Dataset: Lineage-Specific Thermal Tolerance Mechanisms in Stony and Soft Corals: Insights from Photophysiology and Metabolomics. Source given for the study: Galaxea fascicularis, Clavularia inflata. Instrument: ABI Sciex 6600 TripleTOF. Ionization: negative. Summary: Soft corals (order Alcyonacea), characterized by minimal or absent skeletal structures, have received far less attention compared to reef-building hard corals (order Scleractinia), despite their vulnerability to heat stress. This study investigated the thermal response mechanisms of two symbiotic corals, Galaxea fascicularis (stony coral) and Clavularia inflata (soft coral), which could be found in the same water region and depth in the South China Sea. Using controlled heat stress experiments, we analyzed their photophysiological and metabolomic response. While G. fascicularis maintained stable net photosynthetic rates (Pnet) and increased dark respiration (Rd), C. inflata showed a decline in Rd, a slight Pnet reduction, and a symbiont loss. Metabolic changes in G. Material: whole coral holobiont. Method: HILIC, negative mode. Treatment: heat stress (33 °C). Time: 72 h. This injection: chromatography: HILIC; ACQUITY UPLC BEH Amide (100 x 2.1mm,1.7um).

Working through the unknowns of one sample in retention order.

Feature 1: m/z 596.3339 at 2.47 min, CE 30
strong (>30%): 327.2312 [C22H31O2-] 546.3484 [C31H48NO7-]
medium (5-30%): 218.1008 [C9H16NO5-] 283.2433 [C21H31-] 522.3969
weak (<5%): 168.0328 218.0292 230.0198 236.1141 302.2246 327.2060 522.3406 546.4141
Assignment: Tentatively LDGCC 22:6, CCC=CCC=CCC=CCC=CCC=CCC=CCCC(=O)OCC(O)COC(OCC[N+](C)(C)C)C(=O)[O-] or a related isomer (C32H51NO7, [M+Cl]-). Estimated probability 0.51.

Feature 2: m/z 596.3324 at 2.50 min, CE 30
strong (>30%): 327.2322 [C22H31O2-] 546.3427 [C31H48NO7-]
medium (5-30%): 218.1026 [C9H16NO5-] 236.1113 [C9H18NO6-] 283.2415 [C21H31-]
weak (<5%): 229.1872 327.2733 501.2961
Assignment: Tentatively LDGCC 22:6, CCC=CCC=CCC=CCC=CCC=CCC=CCCC(=O)OCC(O)COC(OCC[N+](C)(C)C)C(=O)[O-] or a related isomer (C32H51NO7, [M+Cl]-). Estimated probability 0.52.

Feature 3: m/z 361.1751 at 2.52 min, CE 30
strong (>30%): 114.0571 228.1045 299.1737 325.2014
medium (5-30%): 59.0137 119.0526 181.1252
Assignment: Ion formula probably C19H25N2O5-. A better scan would help confirm this.

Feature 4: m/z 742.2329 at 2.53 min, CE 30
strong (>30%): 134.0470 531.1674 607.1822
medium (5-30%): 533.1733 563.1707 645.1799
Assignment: Formula candidates: C36H40NO16-, score 0.34; C29H44NO21-, score 0.19.

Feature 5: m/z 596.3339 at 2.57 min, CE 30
strong (>30%): 327.2310 [C22H31O2-] 546.3421 [C31H48NO7-]
medium (5-30%): 218.1031 [C9H16NO5-] 283.2409 [C21H31-] 501.2632 [C26H42ClO7-]
weak (<5%): 236.1178
Assignment: Tentatively LDGCC 22:6, CCC=CCC=CCC=CCC=CCC=CCC=CCCC(=O)OCC(O)COC(OCC[N+](C)(C)C)C(=O)[O-] or a related isomer (C32H51NO7, [M+Cl]-). Estimated probability 0.52.

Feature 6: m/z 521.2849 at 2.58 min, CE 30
strong (>30%): 293.2473 [C19H33O2-] 521.2855 [C25H46O9P- precursor]
medium (5-30%): 227.0307 [C6H12O7P-]
weak (<5%): 152.9940 293.2788
Assignment: C25H46O9P-; most likely C25H47O9P as [M-H]-. No structure assigned. Class: Glycerophospholipids. Estimated probability 0.99.

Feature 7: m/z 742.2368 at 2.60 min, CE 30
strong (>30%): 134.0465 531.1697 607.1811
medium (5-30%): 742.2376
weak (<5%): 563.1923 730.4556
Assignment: Formula candidates: C29H44NO21-, score 0.37; C36H40NO16-, score 0.18.

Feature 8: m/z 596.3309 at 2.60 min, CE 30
strong (>30%): 327.2297 [C22H31O2-] 546.3463 [C31H48NO7-]
medium (5-30%): 283.2454 [C21H31-]
weak (<5%): 218.0991 [C16H12N-] 236.1131 [C9H18NO6-] 501.2879
Assignment: Tentatively LDGCC 22:6, CCC=CCC=CCC=CCC=CCC=CCC=CCCC(=O)OCC(O)COC(OCC[N+](C)(C)C)C(=O)[O-] or a related isomer (C32H51NO7, [M+Cl]-). Estimated probability 0.52.

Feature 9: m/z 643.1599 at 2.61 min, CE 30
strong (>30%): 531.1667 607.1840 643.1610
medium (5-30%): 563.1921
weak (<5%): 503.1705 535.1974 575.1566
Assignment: Losses from the precursor: HCl to 607.1840, HPO3 to 563.1921.

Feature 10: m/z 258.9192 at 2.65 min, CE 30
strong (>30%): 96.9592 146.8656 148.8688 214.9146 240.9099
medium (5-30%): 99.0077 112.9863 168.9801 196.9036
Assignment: Likely inorganic or metal-containing ion. Estimated probability 0.80.

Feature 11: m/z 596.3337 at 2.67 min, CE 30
strong (>30%): 327.2319 [C22H31O2-] 546.3435 [C31H48NO7-]
medium (5-30%): 218.1043 [C9H16NO5-] 283.2417 [C21H31-]
weak (<5%): 229.1979 [C17H25-] 236.1138 501.2880
Assignment: Tentatively LDGCC 22:6, CCC=CCC=CCC=CCC=CCC=CCC=CCCC(=O)OCC(O)COC(OCC[N+](C)(C)C)C(=O)[O-] or a related isomer (C32H51NO7, [M+Cl]-). Estimated probability 0.52.

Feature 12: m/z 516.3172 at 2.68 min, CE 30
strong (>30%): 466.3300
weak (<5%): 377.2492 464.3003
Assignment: Formula candidates: C24H52ClNO6P-, score 0.11.

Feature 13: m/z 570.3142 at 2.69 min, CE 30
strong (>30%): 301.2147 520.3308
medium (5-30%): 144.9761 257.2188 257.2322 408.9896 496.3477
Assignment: Formula candidates: C26H52NO8S2-, score 0.12.

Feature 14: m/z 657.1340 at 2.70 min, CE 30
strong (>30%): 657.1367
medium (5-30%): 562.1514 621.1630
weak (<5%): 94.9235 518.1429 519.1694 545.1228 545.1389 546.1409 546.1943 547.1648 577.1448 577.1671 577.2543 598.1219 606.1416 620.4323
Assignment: Losses from the precursor: HCl to 621.1630, HPO3 to 577.1671. Formula candidates: C25H35ClO16P-, score 0.08.

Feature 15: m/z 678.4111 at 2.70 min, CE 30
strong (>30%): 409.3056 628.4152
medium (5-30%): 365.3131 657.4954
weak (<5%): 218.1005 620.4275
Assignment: Ion formula probably C38H61ClNO7-.
